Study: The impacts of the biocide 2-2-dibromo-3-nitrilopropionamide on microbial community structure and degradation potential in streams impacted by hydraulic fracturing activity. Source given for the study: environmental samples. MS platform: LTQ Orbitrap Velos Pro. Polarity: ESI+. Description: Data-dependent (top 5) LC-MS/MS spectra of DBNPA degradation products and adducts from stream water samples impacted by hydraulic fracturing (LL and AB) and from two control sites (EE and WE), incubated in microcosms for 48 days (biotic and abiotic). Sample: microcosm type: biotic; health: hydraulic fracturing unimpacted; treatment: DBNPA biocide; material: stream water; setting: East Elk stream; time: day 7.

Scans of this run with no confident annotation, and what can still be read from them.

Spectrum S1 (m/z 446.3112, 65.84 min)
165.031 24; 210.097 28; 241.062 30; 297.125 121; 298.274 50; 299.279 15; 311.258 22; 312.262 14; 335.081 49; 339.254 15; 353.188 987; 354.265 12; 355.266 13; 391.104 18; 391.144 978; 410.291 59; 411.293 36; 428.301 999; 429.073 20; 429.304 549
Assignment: Tentative composition C23H44NO7+. Much of the strong signal is not assigned to this ion.

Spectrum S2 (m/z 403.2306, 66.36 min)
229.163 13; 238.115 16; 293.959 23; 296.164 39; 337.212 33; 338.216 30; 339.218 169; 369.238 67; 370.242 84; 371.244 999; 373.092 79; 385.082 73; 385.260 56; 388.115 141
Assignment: Tentative formulas, best first: C20H35O8+ (score 0.09, explains 40%).

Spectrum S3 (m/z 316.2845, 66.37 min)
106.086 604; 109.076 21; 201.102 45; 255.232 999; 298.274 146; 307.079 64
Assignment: Tentatively N,N-bis(2-hydroxyethyl)tetradecanamide, CCCCCCCCCCCCCC(=O)N(CCO)CCO or a related isomer (C18H37NO3, [M+H]+). Likely class: Fatty Acyls.
Peak assignments: 298.274: C18H36NO2+; 255.232: C16H31O2+; 106.086: C4H12NO2+
Chance of each structure for C18H37NO3 [M+H]+: N,N-bis(2-hydroxyethyl)tetradecanamide, CCCCCCCCCCCCCC(=O)N(CCO)CCO: 43%; none of these: 57%

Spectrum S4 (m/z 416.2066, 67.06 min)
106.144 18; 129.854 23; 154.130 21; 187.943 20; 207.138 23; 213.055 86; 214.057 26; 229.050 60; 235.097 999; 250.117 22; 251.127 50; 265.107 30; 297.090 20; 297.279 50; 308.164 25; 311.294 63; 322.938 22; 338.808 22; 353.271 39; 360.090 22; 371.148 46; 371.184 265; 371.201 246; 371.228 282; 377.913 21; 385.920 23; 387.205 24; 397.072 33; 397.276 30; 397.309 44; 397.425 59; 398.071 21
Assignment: Tentative formulas, best first: C23H30NO6+ (score 0.17, explains 54%). Neutral losses: CH3NO to 371.184.

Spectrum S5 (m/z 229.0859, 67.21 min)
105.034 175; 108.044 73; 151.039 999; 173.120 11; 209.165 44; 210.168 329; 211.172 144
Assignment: [M+H]+ of C14H12O3; best candidate, uncertain: oxybenzone, COc1ccc(C(=O)c2ccccc2)c(O)c1.
Peak assignments: 151.039: C8H7O3+; 105.034: C7H5O+
Chance of each structure for C14H12O3 [M+H]+: oxybenzone, COc1ccc(C(=O)c2ccccc2)c(O)c1: 56%; (2-hydroxy-5-methoxyphenyl)-phenylmethanone, COc1ccc(O)c(C(=O)c2ccccc2)c1: 7%; none of these: 37%

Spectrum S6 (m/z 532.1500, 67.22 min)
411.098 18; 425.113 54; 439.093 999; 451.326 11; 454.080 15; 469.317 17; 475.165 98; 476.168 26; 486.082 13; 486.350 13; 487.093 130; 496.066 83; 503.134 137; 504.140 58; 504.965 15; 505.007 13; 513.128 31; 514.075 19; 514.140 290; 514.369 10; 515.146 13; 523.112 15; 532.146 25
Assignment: C31H22N3O6+; most likely C31H21N3O6 as [M+H]+. No structure assigned.
Peak assignments: 532.146: C31H22N3O6+ precursor; 514.140: C31H20N3O5+; 487.093: C29H15N2O6+; 439.093: C25H15N2O6+; 425.113: C25H17N2O5+
Chance of each structure for C31H21N3O6 [M+H]+: O=C(O)c1ccccc1C(=O)c1ccc(O)c(N=Nc2c(O)c(C(=O)Nc3ccccc3)cc3ccccc23)c1: 15%; none of these: 85%

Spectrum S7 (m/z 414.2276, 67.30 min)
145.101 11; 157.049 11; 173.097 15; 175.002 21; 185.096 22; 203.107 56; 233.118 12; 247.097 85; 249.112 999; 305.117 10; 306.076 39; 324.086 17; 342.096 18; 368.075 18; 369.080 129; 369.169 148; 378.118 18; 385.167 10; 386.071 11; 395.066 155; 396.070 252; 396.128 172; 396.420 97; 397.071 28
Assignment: Tentative formulas, best first: C24H32NO5+ (score 0.10, explains 45%). Neutral losses: C2H7N to 369.169.

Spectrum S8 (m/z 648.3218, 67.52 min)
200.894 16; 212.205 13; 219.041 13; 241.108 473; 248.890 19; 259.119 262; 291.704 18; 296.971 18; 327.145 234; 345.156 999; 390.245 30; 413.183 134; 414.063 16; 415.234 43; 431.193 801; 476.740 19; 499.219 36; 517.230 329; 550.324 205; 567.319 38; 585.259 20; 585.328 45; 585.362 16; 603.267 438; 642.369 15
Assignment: Tentative formulas, best first: C30H50NO14+ (score 0.18, explains 88%). Neutral losses: C2H7N to 603.267.

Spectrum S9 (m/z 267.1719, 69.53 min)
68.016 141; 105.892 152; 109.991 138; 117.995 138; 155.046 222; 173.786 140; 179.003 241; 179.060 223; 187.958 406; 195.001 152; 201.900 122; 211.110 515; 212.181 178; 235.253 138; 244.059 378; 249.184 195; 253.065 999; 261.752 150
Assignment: Tentative composition C12H28O4P+. Much of the strong signal is not assigned to this ion.

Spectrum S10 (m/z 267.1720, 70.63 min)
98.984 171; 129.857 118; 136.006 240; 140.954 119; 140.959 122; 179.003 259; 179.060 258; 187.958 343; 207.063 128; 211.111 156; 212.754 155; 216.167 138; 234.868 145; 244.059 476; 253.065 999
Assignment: C12H28O4P+; most likely C12H27O4P as [M+H]+. No structure assigned. Much of the strong signal is not assigned to this ion.

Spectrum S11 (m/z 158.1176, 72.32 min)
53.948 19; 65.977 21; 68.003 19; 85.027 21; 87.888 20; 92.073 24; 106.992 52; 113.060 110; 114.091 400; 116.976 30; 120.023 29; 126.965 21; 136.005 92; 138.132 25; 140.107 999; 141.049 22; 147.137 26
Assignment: Tentative composition C8H16NO2+. The call may need more than this one scan.
Peak assignments: 140.107: C8H14NO+; 114.091: C6H12NO+; 113.060: C6H9O2+

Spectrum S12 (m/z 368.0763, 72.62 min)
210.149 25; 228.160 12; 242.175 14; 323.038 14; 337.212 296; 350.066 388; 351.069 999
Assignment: Tentative formulas, best first: C14H19KNO8+ (score 0.09, explains 61%). Neutral losses: H2O to 350.066.

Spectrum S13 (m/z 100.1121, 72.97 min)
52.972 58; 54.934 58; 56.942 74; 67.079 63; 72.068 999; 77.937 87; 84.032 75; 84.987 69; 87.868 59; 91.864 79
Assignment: Tentative composition C6H14N+. Much of the strong signal is not assigned to this ion.

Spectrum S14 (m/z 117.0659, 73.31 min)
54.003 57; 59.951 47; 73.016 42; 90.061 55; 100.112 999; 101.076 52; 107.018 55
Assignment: Tentative composition C4H9N2O2+. Much of the strong signal is not assigned to this ion.

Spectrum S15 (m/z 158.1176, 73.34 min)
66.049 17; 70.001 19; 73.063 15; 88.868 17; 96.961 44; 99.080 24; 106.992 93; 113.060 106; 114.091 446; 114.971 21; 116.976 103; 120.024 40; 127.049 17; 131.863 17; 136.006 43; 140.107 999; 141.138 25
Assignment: Tentative composition C8H16NO2+. The call may need more than this one scan.
Peak assignments: 140.107: C8H14NO+; 114.091: C6H12NO+; 113.060: C6H9O2+
